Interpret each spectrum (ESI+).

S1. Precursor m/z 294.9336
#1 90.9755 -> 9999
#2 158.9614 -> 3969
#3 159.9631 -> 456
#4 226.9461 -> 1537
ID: Likely inorganic or metal-containing ion. Retention 10.4 min.

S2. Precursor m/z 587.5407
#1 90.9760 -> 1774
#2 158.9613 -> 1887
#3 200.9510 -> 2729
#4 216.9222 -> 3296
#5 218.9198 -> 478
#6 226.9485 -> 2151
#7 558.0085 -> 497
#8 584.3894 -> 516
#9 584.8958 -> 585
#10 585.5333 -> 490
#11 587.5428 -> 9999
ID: Likely inorganic or metal-containing ion. Retention 11.3 min.

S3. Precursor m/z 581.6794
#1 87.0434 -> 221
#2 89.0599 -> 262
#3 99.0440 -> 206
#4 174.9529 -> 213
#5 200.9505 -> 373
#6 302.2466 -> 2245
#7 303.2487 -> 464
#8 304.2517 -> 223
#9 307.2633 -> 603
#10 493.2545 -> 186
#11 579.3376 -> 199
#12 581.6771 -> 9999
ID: Fragments with one fitting formula: 99.0440 C5H7O2+, 89.0599 C4H9O2+. Retention 7.5 min.

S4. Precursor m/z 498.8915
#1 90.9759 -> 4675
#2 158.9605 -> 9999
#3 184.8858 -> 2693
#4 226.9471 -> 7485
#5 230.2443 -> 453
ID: Likely inorganic or metal-containing ion. Retention 9.6 min.

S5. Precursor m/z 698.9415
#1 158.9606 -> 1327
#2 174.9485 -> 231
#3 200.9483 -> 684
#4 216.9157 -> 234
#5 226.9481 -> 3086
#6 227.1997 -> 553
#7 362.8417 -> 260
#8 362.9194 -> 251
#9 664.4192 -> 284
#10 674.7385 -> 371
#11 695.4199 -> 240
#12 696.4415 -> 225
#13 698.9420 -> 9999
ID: Likely inorganic or metal-containing ion. Retention 9.2 min.

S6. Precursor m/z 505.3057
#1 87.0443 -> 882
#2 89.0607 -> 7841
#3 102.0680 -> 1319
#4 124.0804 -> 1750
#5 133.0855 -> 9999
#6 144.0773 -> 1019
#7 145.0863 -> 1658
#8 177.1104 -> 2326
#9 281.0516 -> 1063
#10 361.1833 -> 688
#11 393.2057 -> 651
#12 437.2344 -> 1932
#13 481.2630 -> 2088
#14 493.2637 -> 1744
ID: Fragments with one fitting formula: 145.0863 C7H13O3+, 133.0855 C6H13O3+, 87.0443 C4H7O2+. Often a marker: 133.0855 (polyethylene glycol unit); isomers are possible. Retention 4.3 min.

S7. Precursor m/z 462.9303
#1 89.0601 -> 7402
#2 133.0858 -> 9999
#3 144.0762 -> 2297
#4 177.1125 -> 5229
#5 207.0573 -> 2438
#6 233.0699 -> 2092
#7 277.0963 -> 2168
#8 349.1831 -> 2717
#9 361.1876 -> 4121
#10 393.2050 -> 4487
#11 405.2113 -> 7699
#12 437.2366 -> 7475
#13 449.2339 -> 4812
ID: Fragments with one fitting formula: 144.0762 C5H10N3O2+, 133.0858 C6H13O3+, 89.0601 C4H9O2+. Often a marker: 133.0858 (polyethylene glycol unit), 89.0601 (polyethylene glycol unit); isomers are possible. Retention 4.2 min.

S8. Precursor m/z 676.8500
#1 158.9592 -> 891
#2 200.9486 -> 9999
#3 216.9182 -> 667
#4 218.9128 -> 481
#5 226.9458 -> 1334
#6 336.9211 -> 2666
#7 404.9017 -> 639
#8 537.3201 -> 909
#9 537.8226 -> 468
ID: Likely inorganic or metal-containing ion. Retention 10.5 min.

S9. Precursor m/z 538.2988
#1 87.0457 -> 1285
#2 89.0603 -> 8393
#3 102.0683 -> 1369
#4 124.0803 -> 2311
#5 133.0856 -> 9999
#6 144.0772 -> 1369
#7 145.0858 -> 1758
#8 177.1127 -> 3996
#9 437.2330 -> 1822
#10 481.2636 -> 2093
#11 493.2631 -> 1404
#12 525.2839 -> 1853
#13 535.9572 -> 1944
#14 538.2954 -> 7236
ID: Fragments with one fitting formula: 145.0858 C7H13O3+, 133.0856 C6H13O3+. Often a marker: 133.0856 (polyethylene glycol unit); isomers are possible. Retention 4.3 min.

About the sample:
Source given for the study: Marine Sediment
Instrument: impact
Study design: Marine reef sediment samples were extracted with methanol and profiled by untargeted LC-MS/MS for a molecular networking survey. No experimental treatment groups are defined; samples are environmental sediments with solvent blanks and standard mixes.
This injection: method: C18 RP-UHPLC, positive mode, Bruker maXis Impact; extract: 50% methanol; material: marine reef sediment
Title: SEED Sediment Samples Dec 2018
Tags: Marine Sediment, Reef, Soil
Accession: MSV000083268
